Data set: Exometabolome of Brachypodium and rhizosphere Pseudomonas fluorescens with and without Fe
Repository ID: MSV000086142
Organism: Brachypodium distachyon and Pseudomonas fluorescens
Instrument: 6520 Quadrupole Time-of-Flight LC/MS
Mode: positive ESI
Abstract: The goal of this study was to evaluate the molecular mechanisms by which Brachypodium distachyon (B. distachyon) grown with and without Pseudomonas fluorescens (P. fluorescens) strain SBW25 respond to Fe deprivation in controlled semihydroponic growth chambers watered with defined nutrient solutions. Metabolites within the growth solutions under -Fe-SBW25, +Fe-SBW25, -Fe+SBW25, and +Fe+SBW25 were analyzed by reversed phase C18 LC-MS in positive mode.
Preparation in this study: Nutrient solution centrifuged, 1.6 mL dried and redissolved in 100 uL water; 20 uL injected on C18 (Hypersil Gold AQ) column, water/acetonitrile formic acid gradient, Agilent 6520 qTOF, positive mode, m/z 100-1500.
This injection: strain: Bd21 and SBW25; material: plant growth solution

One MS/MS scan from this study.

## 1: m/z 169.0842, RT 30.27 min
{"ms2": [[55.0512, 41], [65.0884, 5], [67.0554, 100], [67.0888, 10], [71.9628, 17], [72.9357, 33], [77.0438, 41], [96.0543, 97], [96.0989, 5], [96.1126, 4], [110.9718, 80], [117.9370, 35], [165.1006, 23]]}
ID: Ion formula probably C9H13O3+. A better scan would help confirm this. Much of the strong signal is not assigned to this ion.
